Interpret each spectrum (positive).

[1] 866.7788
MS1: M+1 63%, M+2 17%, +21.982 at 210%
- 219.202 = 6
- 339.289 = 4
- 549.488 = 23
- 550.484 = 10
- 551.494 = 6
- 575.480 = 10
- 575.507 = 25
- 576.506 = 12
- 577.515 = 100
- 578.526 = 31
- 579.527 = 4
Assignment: C53H104NO7+; most likely C53H100O7 as [M+NH4]+. No structure assigned. RT = 7.4 min CE 20.
Annotated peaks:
  m/z 577.515 C37H69O4+
  m/z 550.484 C34H64NO4+
  m/z 549.488 C35H65O4+
  m/z 339.289 C21H39O3+

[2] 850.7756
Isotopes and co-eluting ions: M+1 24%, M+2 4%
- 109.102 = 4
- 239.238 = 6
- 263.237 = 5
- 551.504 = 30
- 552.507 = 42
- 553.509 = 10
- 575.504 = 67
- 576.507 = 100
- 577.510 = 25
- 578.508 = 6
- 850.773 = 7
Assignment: Tentative composition C53H102NO6+. RT = 8.8 min CE 20.

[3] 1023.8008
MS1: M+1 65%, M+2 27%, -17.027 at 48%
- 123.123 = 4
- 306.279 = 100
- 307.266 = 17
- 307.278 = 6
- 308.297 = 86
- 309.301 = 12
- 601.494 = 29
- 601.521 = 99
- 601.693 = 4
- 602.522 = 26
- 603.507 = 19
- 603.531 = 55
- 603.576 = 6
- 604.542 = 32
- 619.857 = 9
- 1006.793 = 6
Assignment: [M+NH4]+ of C59H108NO9P; a weak lead is CCCCC=CCCCCCCCC(=O)OC(COC(=O)CCCCCCCCCCCC=CCC=CCCCCC)COP(=O)(O)OCCNC(=O)CCCCCCCC=CCCCCCCCC or something close to it. A better scan would help confirm this. RT = 6.3 min CE 20.
Annotated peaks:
  m/z 604.542 C35H75NO4P+
  m/z 308.297 C20H38NO+
  m/z 306.279 C20H36NO+

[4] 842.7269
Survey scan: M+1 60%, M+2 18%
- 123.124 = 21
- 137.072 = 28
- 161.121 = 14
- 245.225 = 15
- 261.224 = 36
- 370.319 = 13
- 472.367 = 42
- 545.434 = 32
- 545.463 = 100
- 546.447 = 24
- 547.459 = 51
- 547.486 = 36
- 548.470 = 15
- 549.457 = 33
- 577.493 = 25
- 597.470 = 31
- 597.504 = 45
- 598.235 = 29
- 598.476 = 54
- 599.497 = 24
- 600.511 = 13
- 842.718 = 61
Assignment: Ion formula C53H96NO6+; adduct and structure open. A better scan would help confirm this. RT = 7.8 min CE 20.

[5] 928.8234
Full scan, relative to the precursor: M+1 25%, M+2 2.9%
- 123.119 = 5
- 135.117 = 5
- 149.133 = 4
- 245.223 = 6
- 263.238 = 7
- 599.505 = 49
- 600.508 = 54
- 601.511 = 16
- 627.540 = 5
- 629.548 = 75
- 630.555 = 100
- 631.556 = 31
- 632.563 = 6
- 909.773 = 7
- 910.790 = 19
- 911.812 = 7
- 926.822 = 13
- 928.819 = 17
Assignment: Tentative composition C59H108NO6+. RT = 9.0 min CE 20.

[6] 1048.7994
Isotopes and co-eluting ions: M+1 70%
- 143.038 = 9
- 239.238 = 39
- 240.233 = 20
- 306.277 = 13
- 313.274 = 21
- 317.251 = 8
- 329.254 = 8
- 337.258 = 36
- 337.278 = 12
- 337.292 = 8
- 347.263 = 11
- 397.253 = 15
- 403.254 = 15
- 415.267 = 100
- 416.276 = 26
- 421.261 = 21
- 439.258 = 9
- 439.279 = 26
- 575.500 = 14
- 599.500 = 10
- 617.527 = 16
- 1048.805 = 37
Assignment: Ion formula C61H110NO12+; adduct and structure open. A better scan would help confirm this. RT = 6.4 min CE 20.
Annotated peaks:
  m/z 1048.805 precursor
  m/z 599.500 C39H67O4+
  m/z 415.267 C22H39O7+
  m/z 397.253 C29H33O+
  m/z 337.258 C17H37O6+
  m/z 313.274 C19H37O3+
  m/z 306.277 C20H36NO+
  m/z 240.233 C15H30NO+
  m/z 239.238 C16H31O+

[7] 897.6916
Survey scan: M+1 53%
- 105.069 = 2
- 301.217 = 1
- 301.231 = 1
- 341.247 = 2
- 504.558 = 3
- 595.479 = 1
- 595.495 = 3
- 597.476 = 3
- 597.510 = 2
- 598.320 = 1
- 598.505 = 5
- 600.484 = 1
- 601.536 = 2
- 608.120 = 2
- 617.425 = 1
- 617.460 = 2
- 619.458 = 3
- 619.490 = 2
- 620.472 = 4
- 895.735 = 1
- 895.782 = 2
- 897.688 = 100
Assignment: Ion formula C57H94NaO6+; adduct and structure open. This ion alone may not settle the call. RT = 7.7 min CE 20.

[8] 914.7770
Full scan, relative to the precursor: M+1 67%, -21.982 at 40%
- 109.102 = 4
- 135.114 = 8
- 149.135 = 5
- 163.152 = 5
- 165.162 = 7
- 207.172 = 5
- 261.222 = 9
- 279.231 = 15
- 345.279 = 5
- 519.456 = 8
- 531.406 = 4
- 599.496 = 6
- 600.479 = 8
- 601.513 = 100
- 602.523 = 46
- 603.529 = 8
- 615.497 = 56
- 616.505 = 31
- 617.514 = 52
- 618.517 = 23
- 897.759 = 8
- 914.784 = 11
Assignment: Ion formula C57H104NO7+; adduct and structure open. Likely class: Glycerolipids. RT = 7.5 min CE 20.
Annotated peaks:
  m/z 914.784 precursor
  m/z 897.759 C57H101O7+ loss of NH3
  m/z 617.514 C39H69O5+
  m/z 615.497 C39H67O5+
  m/z 600.479 C34H66NO7+
  m/z 531.406 C33H55O5+
  m/z 345.279 C23H37O2+
  m/z 279.231 C18H31O2+
  m/z 261.222 C18H29O+
  m/z 109.102 C8H13+

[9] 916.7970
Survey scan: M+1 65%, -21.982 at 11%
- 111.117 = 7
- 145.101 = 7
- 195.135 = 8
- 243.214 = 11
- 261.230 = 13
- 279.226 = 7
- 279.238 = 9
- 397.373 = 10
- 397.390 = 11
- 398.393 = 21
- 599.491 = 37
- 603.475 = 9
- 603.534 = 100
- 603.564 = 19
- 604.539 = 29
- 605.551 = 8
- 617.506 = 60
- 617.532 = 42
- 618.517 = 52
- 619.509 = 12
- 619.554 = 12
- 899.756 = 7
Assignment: Tentative composition C57H106NO7+. RT = 7.8 min CE 20.
Annotated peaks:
  m/z 617.532 C36H73O7+
  m/z 605.551 C39H73O4+
  m/z 603.534 C39H71O4+
  m/z 599.491 C35H67O7+
  m/z 145.101 C11H13+
  m/z 111.117 C8H15+

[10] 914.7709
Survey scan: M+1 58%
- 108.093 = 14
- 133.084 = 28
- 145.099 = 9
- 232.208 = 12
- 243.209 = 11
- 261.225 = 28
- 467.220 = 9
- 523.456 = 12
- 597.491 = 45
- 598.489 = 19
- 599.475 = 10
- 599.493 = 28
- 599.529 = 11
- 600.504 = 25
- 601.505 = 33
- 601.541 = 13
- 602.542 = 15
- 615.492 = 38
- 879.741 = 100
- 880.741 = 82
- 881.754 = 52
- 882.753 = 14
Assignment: Tentative composition C57H102NO7+. The selected precursor is its M+2 isotope peak. RT = 7.0 min CE 20.

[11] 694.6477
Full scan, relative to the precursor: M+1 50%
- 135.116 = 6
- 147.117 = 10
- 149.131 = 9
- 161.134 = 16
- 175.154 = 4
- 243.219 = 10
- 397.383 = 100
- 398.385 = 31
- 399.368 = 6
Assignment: [M+NH4]+ of C47H80O2; a weak lead is SE 29:1/18:2, CCCCCC=CCC=CCCCCCCCC(=O)OC1CCC2(C)C(=CCC3C2CCC2(C)C(C(C)CCC(CC)C(C)C)CCC32)C1 or something close to it. RT = 9.7 min CE 20.
Structure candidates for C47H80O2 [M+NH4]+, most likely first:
  SE 29:1/18:2, CCCCCC=CCC=CCCCCCCCC(=O)OC1CCC2(C)C(=CCC3C2CCC2(C)C(C(C)CCC(CC)C(C)C)CCC32)C1, p=50%
  none of these, p=50%
Annotated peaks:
  m/z 397.383 C29H49+
  m/z 161.134 C12H17+
  m/z 149.131 C11H17+
  m/z 147.117 C11H15+
  m/z 135.116 C10H15+

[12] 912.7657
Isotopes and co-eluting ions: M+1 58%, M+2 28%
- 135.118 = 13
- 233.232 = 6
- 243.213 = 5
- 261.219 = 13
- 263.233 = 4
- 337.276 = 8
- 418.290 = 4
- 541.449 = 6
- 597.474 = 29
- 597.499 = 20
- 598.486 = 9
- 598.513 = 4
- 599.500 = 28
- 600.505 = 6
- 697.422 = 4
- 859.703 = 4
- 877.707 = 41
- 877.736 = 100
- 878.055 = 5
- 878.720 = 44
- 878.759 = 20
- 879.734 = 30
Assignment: Tentative composition C57H102NO7+. RT = 6.6 min CE 20.

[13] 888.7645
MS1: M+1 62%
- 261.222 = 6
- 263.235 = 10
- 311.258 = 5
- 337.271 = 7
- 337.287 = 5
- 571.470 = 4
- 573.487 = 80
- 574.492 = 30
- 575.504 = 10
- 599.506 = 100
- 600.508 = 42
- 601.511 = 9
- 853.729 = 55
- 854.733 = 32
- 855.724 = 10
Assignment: C55H102NO7+; most likely C55H98O7 as [M+NH4]+. No structure assigned. RT = 6.9 min CE 20.
Annotated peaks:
  m/z 853.729 C55H97O6+ loss of H2O + NH3
  m/z 599.506 C39H67O4+
  m/z 575.504 C37H67O4+
  m/z 573.487 C37H65O4+
  m/z 571.470 C37H63O4+
  m/z 337.287 C25H37+
  m/z 311.258 C19H35O3+
  m/z 263.235 C18H31O+
  m/z 261.222 C18H29O+

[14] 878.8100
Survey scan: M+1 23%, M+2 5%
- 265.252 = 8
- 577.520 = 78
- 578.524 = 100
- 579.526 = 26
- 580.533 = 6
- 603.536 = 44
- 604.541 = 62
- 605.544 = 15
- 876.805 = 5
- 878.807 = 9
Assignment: Tentative composition C55H106NO6+. RT = 9.2 min CE 20.

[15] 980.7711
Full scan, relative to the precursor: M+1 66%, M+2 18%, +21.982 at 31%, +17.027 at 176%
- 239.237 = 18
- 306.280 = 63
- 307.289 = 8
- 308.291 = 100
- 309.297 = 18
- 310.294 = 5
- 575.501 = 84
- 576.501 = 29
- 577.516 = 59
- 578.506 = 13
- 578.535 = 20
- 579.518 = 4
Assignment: Ion formula C57H107NO9P+; adduct and structure open. A better scan would help confirm this. RT = 6.2 min CE 20.
Annotated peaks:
  m/z 579.518 C40H67O2+
  m/z 576.501 C36H66NO4+
  m/z 575.501 C37H67O4+
  m/z 306.280 C20H36NO+
  m/z 239.237 C16H31O+

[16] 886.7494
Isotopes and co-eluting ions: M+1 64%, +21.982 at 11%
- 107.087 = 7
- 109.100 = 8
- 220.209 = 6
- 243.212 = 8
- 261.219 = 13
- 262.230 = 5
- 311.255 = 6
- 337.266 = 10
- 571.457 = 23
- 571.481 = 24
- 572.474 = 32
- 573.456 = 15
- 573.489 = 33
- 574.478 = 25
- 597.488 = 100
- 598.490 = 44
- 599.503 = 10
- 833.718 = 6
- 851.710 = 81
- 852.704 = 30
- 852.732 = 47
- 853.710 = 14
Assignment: Tentative composition C55H100NO7+. A better scan would help confirm this. RT = 6.6 min CE 20.
Annotated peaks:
  m/z 852.704 C54H94NO6+ loss of CH6O
  m/z 851.710 C55H95O6+ loss of H2O + NH3
  m/z 833.718 C52H97O7+ loss of C3H3N
  m/z 599.503 C39H67O4+
  m/z 597.488 C39H65O4+
  m/z 573.489 C37H65O4+
  m/z 573.456 C36H61O5+
  m/z 571.457 C33H63O7+
  m/z 261.219 C18H29O+
  m/z 243.212 C18H27+

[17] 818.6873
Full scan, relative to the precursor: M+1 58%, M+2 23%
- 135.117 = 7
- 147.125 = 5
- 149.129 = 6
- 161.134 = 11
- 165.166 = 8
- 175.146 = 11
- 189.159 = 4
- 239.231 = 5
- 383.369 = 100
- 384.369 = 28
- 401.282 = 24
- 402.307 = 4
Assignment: [M+NH4]+ of C50H88O7; probably CCCCCCCCCCCCCCCC(=O)OCC1OC(OC2CCC3(C)C(=CCC4C3CCC3(C)C(C(C)CCC(C)C(C)C)CCC43)C2)C(O)C(O)C1O or a near isomer. RT = 6.2 min CE 20.
Structure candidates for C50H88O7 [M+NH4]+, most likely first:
  CCCCCCCCCCCCCCCC(=O)OCC1OC(OC2CCC3(C)C(=CCC4C3CCC3(C)C(C(C)CCC(C)C(C)C)CCC43)C2)C(O)C(O)C1O, p=45%
  none of these, p=55%
Annotated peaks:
  m/z 401.282 C29H37O+
  m/z 383.369 C28H47+
  m/z 161.134 C12H17+
  m/z 135.117 C10H15+

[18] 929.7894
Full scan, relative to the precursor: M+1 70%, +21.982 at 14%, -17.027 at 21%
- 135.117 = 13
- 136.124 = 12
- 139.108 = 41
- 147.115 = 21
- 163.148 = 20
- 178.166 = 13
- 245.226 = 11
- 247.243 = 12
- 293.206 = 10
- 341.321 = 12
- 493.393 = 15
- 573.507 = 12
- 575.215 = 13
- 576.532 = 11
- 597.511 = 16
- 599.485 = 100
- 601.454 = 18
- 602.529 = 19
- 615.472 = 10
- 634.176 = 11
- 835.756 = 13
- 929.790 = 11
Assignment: Tentative composition C57H105N2O7+. This ion alone may not settle the call. RT = 6.9 min CE 20.
Annotated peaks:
  m/z 929.790 precursor
  m/z 615.472 C37H63N2O5+
  m/z 601.454 C36H61N2O5+
  m/z 599.485 C35H67O7+
  m/z 597.511 C36H69O6+
  m/z 576.532 C37H70NO3+
  m/z 573.507 C34H69O6+
  m/z 341.321 C25H41+
  m/z 293.206 C13H29N2O5+
  m/z 247.243 C18H31+
  m/z 245.226 C18H29+
  m/z 163.148 C12H19+
  m/z 135.117 C10H15+

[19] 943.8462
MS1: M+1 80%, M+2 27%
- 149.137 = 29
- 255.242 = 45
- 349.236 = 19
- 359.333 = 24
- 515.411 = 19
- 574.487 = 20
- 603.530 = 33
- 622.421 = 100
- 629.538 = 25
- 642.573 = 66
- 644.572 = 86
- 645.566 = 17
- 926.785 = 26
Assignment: Ion formula C59H111N2O6+; adduct and structure open. This ion alone may not settle the call. RT = 9.3 min CE 20.
Annotated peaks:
  m/z 574.487 C36H64NO4+
  m/z 515.411 C33H55O4+
  m/z 359.333 C25H43O+
  m/z 255.242 C15H31N2O+

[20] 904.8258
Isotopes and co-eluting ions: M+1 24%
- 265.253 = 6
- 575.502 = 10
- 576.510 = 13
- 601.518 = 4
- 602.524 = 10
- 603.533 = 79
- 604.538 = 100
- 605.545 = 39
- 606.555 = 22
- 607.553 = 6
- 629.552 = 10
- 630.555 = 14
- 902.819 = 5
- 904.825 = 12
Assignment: Tentative composition C57H108NO6+. RT = 9.3 min CE 20.

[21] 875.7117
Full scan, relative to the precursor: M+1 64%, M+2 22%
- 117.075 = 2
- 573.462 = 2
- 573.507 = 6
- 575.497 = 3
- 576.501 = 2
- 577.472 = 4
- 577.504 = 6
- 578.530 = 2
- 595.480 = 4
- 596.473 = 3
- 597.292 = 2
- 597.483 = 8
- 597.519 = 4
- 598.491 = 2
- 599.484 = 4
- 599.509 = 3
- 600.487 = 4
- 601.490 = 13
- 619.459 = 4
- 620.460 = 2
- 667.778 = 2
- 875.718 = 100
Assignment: Ion formula C55H96NaO6+; adduct and structure open. This ion alone may not settle the call. RT = 8.2 min CE 20.

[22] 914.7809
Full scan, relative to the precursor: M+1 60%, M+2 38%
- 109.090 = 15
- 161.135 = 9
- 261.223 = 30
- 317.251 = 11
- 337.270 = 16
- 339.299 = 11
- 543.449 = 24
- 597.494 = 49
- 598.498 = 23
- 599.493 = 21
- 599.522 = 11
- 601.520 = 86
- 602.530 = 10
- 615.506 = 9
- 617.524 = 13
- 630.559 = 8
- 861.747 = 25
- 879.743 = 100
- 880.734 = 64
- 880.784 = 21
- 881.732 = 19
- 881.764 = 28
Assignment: Tentative composition C57H104NO7+. RT = 7.0 min CE 20.
Annotated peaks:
  m/z 880.734 C56H98NO6+ loss of CH6O
  m/z 879.743 C57H99O6+ loss of H2O + NH3
  m/z 861.747 C54H101O7+ loss of C3H3N
  m/z 601.520 C39H69O4+
  m/z 599.522 C36H71O6+
  m/z 261.223 C18H29O+

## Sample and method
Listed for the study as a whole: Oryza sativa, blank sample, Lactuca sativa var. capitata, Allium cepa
MS platform: Waters Xevo G2 Q-Tof
Sample metadata: tissue: Endosperm; organism: Triticum aestivum; cultivar: Nanbu komugi
Dataset: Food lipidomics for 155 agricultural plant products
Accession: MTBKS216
